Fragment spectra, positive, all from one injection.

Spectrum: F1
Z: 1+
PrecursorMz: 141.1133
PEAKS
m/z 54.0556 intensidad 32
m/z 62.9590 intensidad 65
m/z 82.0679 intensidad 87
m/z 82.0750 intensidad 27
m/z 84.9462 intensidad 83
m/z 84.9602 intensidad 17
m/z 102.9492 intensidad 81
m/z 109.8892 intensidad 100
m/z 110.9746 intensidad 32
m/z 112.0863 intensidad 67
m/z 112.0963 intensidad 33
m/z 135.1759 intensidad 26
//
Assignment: Ion formula probably C6H13N4+. Some main peaks are unassigned, so the spectrum may be mixed. Retention time: 13.9 min.

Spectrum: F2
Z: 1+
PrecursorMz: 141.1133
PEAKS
m/z 67.9352 intensidad 49
m/z 83.0878 intensidad 29
m/z 85.0758 intensidad 100 "C4H9N2+ loss of C2H4N2"
m/z 85.0883 intensidad 32
m/z 87.8899 intensidad 28
m/z 116.9738 intensidad 22
//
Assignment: Tentatively Methenamine, C1N2CN3CN1CN(C2)C3 (C6H12N4, [M+H]+). Confidence 0.64. Retention time: 13.7 min.
Ranked candidates for C6H12N4 [M+H]+: 64% Methenamine, C1N2CN3CN1CN(C2)C3; 36% none of these

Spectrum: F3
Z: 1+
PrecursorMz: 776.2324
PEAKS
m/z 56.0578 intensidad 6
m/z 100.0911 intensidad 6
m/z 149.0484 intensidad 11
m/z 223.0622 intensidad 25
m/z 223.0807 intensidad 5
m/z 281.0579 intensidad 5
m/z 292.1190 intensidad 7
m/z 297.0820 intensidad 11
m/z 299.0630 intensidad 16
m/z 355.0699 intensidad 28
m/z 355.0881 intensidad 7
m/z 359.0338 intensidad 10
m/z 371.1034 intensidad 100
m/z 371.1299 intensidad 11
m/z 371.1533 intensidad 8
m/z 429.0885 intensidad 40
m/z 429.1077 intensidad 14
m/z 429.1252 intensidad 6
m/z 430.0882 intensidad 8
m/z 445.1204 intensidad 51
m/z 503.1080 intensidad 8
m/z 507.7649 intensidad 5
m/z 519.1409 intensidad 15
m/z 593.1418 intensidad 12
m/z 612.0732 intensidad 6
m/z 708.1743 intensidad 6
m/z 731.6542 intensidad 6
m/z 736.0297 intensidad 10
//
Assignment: Reads as siloxane background ion. A better scan would help confirm this. Confidence 0.93. Retention time: 14.4 min.

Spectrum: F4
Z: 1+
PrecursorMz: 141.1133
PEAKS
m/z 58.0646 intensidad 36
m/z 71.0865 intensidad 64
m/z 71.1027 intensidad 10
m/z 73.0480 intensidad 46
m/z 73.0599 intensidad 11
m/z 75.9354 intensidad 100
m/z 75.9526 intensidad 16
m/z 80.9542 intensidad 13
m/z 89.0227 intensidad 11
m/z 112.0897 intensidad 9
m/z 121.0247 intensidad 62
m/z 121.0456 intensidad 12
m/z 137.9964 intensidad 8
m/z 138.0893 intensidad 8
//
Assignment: Likely formula C6H12N4 ([M+H]+, ion C6H13N4+). Some main peaks are unassigned, so the spectrum may be mixed. Retention time: 13.7 min.

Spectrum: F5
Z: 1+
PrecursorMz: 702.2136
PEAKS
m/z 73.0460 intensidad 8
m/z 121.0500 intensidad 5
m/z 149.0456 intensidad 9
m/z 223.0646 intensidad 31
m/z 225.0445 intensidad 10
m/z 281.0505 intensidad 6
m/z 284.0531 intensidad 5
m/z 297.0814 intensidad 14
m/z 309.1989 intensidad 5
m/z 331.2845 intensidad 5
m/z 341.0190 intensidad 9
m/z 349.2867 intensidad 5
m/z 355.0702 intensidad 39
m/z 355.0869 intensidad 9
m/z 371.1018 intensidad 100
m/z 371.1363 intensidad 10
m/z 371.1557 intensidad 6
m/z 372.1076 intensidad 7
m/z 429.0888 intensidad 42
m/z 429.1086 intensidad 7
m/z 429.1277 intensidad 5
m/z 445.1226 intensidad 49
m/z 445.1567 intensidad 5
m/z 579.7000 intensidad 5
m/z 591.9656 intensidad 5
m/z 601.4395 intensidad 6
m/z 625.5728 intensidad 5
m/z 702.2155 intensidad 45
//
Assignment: Reads as siloxane background ion. A better scan would help confirm this. Confidence 0.93. Retention time: 14.4 min.

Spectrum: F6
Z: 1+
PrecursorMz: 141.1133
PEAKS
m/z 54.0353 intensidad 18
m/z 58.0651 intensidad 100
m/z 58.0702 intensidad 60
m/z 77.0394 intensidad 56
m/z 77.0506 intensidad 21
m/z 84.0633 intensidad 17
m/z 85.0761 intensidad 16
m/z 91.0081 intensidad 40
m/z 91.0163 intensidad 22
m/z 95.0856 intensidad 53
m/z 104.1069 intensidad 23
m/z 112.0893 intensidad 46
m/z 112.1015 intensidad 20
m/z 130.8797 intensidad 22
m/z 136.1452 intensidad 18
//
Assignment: Tentatively Methenamine, C1N2CN3CN1CN(C2)C3 or a related isomer (C6H12N4, [M+H]+). Some main peaks are unassigned, so the spectrum may be mixed. Retention time: 13.9 min.

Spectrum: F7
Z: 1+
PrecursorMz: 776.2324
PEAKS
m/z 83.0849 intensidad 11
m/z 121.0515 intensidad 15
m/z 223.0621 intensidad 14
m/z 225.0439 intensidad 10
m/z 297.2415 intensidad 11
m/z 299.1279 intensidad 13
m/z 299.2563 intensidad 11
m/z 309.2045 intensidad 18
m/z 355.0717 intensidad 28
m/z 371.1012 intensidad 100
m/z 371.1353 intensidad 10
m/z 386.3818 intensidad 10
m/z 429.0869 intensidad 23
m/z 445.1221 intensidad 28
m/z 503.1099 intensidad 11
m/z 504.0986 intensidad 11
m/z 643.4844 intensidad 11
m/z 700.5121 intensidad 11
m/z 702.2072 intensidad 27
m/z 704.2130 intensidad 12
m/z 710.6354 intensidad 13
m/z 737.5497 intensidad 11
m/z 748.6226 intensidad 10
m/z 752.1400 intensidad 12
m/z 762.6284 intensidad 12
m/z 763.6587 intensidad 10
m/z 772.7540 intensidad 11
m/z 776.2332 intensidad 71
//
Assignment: Reads as siloxane background ion. A better scan would help confirm this. Confidence 0.93. Retention time: 14.2 min.

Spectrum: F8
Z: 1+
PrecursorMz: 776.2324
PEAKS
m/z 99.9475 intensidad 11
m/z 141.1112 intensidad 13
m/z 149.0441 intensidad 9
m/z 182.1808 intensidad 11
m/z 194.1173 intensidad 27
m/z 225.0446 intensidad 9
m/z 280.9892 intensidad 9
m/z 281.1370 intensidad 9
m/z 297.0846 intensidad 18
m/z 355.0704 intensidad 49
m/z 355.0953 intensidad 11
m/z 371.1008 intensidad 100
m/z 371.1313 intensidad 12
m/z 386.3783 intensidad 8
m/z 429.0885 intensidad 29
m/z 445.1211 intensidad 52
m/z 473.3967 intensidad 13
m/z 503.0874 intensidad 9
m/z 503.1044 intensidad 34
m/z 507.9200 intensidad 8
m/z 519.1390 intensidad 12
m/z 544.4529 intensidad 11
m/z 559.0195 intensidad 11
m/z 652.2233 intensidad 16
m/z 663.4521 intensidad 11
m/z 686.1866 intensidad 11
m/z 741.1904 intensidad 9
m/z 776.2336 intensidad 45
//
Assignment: Reads as siloxane background ion. A better scan would help confirm this. Confidence 0.93. Retention time: 13.9 min.

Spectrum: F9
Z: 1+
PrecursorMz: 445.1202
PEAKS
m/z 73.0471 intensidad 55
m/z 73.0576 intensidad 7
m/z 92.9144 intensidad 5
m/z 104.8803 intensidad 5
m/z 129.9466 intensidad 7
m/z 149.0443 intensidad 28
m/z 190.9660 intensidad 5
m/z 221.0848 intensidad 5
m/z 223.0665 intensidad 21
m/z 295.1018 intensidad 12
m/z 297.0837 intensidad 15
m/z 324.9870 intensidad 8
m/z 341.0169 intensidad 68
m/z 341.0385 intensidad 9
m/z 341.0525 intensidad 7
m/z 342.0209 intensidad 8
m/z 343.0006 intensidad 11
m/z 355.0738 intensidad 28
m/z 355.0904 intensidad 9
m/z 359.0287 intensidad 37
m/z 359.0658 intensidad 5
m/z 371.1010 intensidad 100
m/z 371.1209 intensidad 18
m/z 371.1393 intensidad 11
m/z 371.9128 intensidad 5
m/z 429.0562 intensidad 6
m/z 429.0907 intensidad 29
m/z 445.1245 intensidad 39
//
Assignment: Reads as siloxane background ion. Confidence 0.95. Retention time: 14.5 min.

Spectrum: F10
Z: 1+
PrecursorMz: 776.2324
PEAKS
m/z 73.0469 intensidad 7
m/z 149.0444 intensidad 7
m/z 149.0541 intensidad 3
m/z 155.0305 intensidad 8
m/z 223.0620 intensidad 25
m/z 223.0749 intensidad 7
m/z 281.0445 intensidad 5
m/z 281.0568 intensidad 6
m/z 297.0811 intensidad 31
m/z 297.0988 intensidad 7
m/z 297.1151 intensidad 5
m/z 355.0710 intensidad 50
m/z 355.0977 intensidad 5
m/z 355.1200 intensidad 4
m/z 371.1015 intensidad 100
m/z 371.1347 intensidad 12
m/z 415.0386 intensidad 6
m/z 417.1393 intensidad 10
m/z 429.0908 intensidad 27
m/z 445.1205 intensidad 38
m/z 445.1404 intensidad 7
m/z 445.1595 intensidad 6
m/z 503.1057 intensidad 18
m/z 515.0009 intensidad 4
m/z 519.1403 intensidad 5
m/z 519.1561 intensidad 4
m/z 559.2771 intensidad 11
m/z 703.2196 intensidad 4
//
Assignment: Reads as siloxane background ion. A better scan would help confirm this. Confidence 0.93. Retention time: 14.4 min.

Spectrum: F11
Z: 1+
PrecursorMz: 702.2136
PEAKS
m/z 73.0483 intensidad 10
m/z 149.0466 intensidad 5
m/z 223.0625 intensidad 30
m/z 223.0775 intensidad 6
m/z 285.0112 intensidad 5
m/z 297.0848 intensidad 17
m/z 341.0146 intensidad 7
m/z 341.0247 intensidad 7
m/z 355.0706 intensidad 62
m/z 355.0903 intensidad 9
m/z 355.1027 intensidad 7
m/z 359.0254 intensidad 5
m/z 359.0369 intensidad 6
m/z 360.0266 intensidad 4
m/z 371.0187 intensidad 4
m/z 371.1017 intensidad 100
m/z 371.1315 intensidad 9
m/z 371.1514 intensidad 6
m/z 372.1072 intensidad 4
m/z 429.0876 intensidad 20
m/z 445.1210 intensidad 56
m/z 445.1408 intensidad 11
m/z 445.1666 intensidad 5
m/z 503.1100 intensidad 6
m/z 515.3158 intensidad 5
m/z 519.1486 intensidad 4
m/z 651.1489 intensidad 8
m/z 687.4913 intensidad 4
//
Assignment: Reads as siloxane background ion. Confidence 0.95. Retention time: 14.3 min.

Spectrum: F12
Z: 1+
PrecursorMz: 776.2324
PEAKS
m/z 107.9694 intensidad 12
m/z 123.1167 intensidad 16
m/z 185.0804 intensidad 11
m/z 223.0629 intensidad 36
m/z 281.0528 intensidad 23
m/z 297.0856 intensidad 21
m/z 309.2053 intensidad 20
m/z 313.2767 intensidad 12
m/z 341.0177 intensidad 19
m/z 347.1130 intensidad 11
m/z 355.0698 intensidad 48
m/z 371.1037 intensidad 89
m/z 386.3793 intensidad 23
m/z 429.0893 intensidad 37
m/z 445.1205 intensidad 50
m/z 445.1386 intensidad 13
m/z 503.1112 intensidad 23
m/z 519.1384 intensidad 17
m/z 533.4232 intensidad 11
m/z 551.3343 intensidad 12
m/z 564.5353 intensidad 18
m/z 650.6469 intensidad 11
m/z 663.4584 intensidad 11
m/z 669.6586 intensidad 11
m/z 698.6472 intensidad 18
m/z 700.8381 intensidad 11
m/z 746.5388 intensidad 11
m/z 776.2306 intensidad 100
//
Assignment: Unknown. Retention time: 14.0 min.

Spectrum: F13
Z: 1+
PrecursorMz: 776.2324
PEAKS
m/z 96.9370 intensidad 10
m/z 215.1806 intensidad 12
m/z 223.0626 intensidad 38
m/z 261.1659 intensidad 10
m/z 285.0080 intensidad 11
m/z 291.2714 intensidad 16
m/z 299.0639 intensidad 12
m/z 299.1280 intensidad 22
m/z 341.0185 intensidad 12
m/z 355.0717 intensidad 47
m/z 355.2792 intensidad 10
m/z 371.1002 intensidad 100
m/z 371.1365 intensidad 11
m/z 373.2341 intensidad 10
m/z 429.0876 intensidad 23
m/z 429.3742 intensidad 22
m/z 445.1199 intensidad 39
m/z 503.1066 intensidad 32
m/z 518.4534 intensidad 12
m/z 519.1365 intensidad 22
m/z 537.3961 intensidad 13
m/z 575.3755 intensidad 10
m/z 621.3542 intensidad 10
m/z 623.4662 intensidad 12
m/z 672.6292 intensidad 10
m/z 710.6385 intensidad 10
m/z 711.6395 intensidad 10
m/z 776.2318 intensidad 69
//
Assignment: Reads as siloxane background ion. A better scan would help confirm this. Confidence 0.93. Retention time: 13.9 min.

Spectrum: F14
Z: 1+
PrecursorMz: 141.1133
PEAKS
m/z 58.0665 intensidad 11
m/z 72.9787 intensidad 4
m/z 75.9357 intensidad 28
m/z 75.9413 intensidad 16
m/z 85.0745 intensidad 27
m/z 98.0714 intensidad 8 "C4H8N3+ loss of C2H5N"
m/z 112.0871 intensidad 100 "C5H10N3+ loss of CH3N"
m/z 112.1164 intensidad 6
m/z 112.1296 intensidad 5
m/z 139.0767 intensidad 4
m/z 141.1138 intensidad 17 "C6H13N4+ (precursor)"
//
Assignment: Tentatively Methenamine, C1N2CN3CN1CN(C2)C3 (C6H12N4, [M+H]+). A better scan would help confirm this. Confidence 0.52. Retention time: 14.0 min.
Ranked candidates for C6H12N4 [M+H]+: 52% Methenamine, C1N2CN3CN1CN(C2)C3; 17% 1,3,5,7-tetrazatricyclo[5.1.1.13,5]decane, C1N2CN1CN1CN(C1)C2; 8% 1,3,5-triazatricyclo[3.3.1.03,7]nonan-7-amine, NC12CN3CN(CN1C3)C2; 23% none of these

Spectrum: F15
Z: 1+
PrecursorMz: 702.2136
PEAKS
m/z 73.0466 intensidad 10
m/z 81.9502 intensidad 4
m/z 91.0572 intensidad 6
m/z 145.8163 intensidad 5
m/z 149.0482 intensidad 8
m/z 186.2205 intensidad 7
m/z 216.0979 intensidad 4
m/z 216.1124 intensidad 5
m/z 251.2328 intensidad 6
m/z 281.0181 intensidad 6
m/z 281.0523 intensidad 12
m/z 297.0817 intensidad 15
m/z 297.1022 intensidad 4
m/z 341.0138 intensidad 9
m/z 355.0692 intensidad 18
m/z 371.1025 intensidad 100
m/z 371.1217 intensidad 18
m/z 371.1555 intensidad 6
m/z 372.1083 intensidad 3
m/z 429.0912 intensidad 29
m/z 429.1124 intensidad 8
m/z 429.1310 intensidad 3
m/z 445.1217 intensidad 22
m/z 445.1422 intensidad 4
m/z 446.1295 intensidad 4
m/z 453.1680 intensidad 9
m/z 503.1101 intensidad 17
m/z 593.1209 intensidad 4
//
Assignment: Ranked ion formulas (unconfirmed): C28H42NNaO16P+ 0.10. Retention time: 14.2 min.

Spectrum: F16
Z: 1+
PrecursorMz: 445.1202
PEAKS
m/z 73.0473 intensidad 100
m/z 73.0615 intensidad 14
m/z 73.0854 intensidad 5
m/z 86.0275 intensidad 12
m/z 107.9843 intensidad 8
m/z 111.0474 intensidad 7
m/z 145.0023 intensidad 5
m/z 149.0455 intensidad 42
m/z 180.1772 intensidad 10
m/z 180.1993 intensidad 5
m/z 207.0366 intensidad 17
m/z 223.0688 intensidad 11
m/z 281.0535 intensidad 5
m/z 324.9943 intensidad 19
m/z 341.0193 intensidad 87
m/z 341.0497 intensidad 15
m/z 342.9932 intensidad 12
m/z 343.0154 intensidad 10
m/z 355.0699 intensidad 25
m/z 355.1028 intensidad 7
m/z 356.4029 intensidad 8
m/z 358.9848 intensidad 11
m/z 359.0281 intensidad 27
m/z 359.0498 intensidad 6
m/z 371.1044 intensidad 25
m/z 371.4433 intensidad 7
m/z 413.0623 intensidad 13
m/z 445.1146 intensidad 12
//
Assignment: Reads as siloxane background ion. A better scan would help confirm this. Confidence 0.93. Retention time: 14.4 min.

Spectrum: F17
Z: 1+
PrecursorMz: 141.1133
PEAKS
m/z 67.0330 intensidad 8
m/z 85.0764 intensidad 88 "C4H9N2+ loss of C2H4N2"
m/z 85.0989 intensidad 13
m/z 86.9484 intensidad 12
m/z 96.8919 intensidad 19
m/z 96.8984 intensidad 18
m/z 98.0709 intensidad 28 "C4H8N3+ loss of C2H5N"
m/z 98.0779 intensidad 13
m/z 110.9633 intensidad 16
m/z 131.0677 intensidad 8
m/z 141.1132 intensidad 100 "C6H13N4+ (precursor)"
//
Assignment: Tentatively Methenamine, C1N2CN3CN1CN(C2)C3 (C6H12N4, [M+H]+). Confidence 0.63. Retention time: 14.0 min.
Ranked candidates for C6H12N4 [M+H]+: 63% Methenamine, C1N2CN3CN1CN(C2)C3; 3% C=C1N=C(CCNC)NN1; 34% none of these

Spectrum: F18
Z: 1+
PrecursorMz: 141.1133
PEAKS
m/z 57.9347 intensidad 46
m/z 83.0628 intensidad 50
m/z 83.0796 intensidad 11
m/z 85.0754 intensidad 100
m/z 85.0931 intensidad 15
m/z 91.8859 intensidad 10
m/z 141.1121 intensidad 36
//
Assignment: Tentatively Methenamine, C1N2CN3CN1CN(C2)C3 (C6H12N4, [M+H]+). Retention time: 13.8 min.

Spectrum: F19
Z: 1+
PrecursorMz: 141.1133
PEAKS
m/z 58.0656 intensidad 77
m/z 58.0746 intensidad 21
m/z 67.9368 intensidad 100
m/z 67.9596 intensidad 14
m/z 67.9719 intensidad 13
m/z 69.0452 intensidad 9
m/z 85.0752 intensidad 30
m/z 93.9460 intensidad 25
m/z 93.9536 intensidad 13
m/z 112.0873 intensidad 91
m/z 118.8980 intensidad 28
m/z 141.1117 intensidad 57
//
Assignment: Unknown. Retention time: 14.2 min.

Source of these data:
Species: Bacillus subtilis
Mass spectrometer: 6545 Q-TOF LC/MS
Preparation in this study: Culture extracts analysed by LC-MS/MS on an Agilent 6545 Q-TOF.
Study design: Bacillus subtilis 3610 was grown with or without the tetrazolium salt TTC, which induces antimicrobial activity against Ralstonia solanacearum. Extracts were profiled by LC-MS and molecular networking to find induced metabolites.
Strain: NCIB 3610
Study: Bacillus subtilis 3610 TTC induction preliminary results v1
